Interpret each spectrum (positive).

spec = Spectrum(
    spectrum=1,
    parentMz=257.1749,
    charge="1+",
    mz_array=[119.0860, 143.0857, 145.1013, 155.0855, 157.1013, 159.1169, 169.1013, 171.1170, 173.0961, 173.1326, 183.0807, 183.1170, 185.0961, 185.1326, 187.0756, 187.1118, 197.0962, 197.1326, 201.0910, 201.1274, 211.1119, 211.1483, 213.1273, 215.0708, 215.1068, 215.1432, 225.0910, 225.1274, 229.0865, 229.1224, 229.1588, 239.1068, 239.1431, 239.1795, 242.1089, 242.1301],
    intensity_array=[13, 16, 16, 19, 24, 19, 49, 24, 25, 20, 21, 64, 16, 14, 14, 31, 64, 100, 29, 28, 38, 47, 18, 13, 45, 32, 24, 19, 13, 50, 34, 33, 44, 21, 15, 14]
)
Best ion formula, uncertain: C14H25O4+. The call may need more than this one scan. RT = 11.5 min

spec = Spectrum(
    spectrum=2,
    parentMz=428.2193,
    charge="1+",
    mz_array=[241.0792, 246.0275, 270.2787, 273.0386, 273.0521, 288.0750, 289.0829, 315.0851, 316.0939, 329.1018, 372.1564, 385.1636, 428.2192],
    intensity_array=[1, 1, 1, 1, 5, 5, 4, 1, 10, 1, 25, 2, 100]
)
Tentative formulas, best first: C23H30N3O5+, score 0.12. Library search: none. RT = 11.5 min

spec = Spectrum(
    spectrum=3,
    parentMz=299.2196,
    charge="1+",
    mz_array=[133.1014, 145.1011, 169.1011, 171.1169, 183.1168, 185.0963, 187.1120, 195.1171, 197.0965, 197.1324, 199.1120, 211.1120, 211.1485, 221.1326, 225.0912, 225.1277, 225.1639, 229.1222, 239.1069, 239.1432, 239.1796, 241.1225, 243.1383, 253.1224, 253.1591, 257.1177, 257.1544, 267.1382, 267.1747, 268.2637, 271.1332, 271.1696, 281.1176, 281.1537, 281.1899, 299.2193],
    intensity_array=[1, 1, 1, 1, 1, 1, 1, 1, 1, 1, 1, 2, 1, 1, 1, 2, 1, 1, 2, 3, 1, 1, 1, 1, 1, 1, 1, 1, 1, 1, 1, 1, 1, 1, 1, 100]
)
No formula scored well. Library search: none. RT = 11.6 min

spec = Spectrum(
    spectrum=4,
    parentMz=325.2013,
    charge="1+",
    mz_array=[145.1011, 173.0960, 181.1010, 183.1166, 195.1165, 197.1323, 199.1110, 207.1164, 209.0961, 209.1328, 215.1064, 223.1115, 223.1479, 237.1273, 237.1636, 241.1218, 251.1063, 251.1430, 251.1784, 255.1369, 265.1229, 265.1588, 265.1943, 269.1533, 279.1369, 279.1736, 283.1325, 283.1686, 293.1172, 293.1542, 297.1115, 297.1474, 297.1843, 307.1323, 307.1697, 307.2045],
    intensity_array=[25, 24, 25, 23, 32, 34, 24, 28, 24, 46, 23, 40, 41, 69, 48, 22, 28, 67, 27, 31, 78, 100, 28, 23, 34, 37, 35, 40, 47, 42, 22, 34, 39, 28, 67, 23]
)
Likely calcium adduct ion: CaC13H32N3O2Na+. RT = 11.6 min

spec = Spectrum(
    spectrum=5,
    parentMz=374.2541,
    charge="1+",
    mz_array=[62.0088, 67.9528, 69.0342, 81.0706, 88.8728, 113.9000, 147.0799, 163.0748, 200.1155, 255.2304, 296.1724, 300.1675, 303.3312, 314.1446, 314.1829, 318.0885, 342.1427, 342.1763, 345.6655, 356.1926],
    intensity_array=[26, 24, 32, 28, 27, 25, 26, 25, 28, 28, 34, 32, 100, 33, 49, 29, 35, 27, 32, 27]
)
By mass alone: 81.0706 C6H9+, 69.0342 C4H5O+. No formula scored well. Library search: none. RT = 11.6 min

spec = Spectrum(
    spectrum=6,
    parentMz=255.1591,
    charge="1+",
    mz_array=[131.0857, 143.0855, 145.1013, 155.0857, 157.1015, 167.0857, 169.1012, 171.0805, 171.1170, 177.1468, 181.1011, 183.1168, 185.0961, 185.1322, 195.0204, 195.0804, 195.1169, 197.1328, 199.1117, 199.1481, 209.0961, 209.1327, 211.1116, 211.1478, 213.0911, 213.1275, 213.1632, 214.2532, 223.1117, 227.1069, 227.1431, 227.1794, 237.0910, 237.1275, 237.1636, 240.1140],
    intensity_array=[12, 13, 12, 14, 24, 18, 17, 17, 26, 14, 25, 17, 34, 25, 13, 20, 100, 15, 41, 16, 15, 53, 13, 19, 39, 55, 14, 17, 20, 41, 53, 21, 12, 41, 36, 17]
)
Best ion formula, uncertain: C14H23O4+. This ion alone may not settle the call. RT = 11.6 min

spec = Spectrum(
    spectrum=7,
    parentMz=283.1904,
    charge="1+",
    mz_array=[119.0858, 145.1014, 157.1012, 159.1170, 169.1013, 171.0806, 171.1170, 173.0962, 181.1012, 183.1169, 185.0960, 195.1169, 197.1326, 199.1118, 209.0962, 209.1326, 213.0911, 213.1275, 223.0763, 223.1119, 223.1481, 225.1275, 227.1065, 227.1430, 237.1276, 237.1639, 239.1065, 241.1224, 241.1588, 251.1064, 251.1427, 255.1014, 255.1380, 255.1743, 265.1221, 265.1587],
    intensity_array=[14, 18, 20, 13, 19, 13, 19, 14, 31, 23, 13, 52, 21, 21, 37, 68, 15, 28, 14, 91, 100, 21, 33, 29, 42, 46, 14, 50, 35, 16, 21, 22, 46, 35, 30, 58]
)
Best ion formula, uncertain: C16H27O4+. The call may need more than this one scan. RT = 11.6 min

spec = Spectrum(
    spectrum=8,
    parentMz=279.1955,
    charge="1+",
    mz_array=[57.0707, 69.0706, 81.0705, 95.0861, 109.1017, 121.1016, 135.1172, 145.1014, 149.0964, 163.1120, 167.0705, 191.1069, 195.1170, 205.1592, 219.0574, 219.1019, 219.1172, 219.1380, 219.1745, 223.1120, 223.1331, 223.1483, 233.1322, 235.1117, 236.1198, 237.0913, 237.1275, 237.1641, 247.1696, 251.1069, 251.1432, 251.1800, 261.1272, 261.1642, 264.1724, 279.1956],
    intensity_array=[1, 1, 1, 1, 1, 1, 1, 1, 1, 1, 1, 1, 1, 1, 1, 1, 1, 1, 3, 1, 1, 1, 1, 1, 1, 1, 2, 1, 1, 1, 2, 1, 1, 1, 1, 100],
    label=["C4H9+", "C5H9+", "C6H9+ loss of C11H18O3", "C7H11+ loss of C10H16O3", "C8H13+ loss of C9H14O3", "C9H13+ loss of C8H14O3", "C10H15+ loss of C7H12O3", "C11H13+ loss of C6H14O3", "C10H13O+ loss of C7H14O2", "C11H15O+ loss of C6H12O2", "C9H11O3+ loss of C8H16", "C12H15O2+ loss of C5H12O", "C15H15+ loss of C2H12O3", "C14H21O+ loss of C3H6O2", "", "", "", "C14H19O2+ loss of C3H8O", "C15H23O+ loss of C2H4O2", "", "C13H19O3+ loss of C4H8", "", "", "", "", "", "", "", "C16H23O2+ loss of CH4O", "", "", "", "", "", "C16H24O3+•", "C17H27O3+ (precursor)"]
)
Best ion formula, uncertain: C17H27O3+. This scan alone may not settle the call. RT = 11.7 min

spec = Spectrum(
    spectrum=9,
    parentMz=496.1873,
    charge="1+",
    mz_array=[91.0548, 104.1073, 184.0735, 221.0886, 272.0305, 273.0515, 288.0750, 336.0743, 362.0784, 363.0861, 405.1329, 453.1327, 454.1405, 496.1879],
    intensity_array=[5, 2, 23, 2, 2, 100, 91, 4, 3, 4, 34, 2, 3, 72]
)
Tentative formulas, best first: C29H26N3O5+, score 0.40. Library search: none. RT = 11.7 min

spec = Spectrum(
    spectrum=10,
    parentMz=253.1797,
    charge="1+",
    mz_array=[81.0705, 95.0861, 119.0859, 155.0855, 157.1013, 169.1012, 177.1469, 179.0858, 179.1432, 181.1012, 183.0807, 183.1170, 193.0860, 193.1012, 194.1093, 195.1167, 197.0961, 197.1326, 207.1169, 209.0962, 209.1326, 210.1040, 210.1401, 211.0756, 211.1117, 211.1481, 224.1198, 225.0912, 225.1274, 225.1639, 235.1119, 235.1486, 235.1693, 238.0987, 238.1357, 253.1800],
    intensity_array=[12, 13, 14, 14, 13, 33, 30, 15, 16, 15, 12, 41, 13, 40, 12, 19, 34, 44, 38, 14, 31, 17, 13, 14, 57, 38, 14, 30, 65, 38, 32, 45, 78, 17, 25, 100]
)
The ion is C15H25O3+. RT = 11.7 min

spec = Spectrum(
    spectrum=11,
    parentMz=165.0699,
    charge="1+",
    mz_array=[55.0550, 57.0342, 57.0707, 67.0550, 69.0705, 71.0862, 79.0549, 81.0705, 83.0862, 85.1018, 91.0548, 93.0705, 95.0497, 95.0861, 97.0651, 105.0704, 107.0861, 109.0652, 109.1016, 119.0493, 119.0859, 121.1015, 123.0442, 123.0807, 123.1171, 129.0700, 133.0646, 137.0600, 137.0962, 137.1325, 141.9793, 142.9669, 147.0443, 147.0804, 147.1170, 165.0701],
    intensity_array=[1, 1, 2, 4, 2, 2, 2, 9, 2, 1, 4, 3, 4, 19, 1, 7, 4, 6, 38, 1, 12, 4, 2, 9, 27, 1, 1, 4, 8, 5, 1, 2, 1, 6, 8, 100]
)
Best ion formula, uncertain: C13H9+. May be an in-source fragment. RT = 11.7 min

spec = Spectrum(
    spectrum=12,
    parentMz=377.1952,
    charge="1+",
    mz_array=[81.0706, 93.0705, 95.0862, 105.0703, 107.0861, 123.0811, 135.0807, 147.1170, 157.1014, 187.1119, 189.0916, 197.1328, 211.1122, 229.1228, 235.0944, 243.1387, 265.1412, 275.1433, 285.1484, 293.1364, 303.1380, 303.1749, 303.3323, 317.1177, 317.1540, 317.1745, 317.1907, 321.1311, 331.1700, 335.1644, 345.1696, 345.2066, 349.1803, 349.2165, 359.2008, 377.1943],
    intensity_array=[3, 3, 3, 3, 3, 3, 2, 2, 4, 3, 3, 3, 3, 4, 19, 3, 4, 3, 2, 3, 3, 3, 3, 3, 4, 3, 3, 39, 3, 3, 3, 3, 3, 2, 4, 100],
    label=["C6H9+", "C7H9+", "C7H11+", "C8H9+", "C8H11+", "C8H11O+", "C9H11O+", "C11H15+", "C12H13+", "C13H15O+ loss of C6H15NaO5", "C12H13O2+ loss of C7H17NaO4", "C15H17+ loss of C4H13NaO6", "", "", "C11H16NaO4+ loss of C8H14O2", "C16H19O2+ loss of C3H11NaO4", "C13H22NaO4+ loss of C6H8O2", "", "C18H21O3+ loss of CH9NaO3", "C14H22NaO5+ loss of C5H8O", "", "", "", "", "", "C17H26NaO4+ loss of C2H4O2", "", "C15H22NaO6+ loss of C4H8", "", "", "C18H26NaO5+ loss of CH4O", "", "", "", "", "C19H30NaO6+ (precursor)"]
)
Best ion formula, uncertain: C19H30NaO6+. RT = 11.7 min

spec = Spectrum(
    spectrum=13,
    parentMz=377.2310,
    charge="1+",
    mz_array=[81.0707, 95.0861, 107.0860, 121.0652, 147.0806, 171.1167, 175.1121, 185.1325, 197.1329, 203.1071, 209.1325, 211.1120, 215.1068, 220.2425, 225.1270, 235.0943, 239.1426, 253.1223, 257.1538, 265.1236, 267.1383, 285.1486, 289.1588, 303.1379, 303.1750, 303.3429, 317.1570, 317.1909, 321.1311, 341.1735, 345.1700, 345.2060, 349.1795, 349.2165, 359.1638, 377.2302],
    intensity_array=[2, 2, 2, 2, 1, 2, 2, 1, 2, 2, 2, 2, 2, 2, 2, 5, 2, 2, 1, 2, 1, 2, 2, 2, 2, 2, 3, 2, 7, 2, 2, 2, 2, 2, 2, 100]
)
Precursor loses CH4O to 345.2060. By mass alone: 121.0652 C8H9O+, 107.0860 C8H11+, 95.0861 C7H11+, 81.0707 C6H9+. No formula scored well. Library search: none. RT = 11.7 min

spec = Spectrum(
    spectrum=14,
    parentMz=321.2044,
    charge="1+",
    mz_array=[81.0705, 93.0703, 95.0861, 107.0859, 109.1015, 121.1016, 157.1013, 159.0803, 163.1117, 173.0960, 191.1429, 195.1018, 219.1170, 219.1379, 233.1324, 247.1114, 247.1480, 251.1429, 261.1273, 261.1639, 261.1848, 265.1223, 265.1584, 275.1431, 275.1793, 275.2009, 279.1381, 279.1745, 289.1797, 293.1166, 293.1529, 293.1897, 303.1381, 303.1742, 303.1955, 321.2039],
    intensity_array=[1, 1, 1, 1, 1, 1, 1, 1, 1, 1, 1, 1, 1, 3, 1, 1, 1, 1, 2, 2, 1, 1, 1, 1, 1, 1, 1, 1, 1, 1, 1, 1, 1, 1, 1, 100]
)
Precursor loses H2O to 303.1955, CH4O to 289.1797, CH2O2 to 275.2009, C2H4O2 to 261.1848. By mass alone: 157.1013 C12H13+, 121.1016 C9H13+, 109.1015 C8H13+, 107.0859 C8H11+, 95.0861 C7H11+, 93.0703 C7H9+, 81.0705 C6H9+. No formula scored well. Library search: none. RT = 11.7 min

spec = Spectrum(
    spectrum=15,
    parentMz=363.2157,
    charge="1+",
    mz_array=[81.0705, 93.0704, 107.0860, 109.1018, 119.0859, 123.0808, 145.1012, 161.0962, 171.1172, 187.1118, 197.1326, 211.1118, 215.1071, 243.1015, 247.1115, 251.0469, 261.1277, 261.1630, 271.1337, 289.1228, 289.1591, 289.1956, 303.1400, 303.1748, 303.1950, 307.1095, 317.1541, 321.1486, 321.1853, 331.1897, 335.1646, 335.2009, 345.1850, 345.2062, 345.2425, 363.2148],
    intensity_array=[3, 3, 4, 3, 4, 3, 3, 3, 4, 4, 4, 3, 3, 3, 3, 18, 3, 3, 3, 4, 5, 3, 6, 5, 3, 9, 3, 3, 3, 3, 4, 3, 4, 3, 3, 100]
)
Precursor loses H2O to 345.2062, CH4O to 331.1897, C2H4O2 to 303.1950. By mass alone: 171.1172 C13H15+, 145.1012 C11H13+, 123.0808 C8H11O+, 119.0859 C9H11+, 109.1018 C8H13+, 107.0860 C8H11+, 93.0704 C7H9+, 81.0705 C6H9+. No formula scored well. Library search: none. RT = 11.8 min

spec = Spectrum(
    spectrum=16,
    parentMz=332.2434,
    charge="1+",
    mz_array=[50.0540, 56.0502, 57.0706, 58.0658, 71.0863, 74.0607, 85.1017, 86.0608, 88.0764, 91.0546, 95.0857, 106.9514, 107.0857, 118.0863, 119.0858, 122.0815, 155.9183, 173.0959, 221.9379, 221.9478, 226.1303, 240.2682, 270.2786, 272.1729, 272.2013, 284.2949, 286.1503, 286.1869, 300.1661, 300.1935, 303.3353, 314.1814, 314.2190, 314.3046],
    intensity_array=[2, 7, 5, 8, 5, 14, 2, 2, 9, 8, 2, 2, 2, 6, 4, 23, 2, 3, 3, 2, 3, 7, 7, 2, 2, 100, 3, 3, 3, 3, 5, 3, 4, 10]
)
Best ion formula, uncertain: C17H34NO5+. RT = 11.8 min

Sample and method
Listed for the study as a whole: Synechococcus, environmental samples
Acquired on: Orbitrap QExactive HF
Preparation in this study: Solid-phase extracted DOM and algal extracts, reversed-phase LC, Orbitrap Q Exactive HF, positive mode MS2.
This injection: material: marine DOM
Study: DOM Interlab-LCMS 2021 - lab15
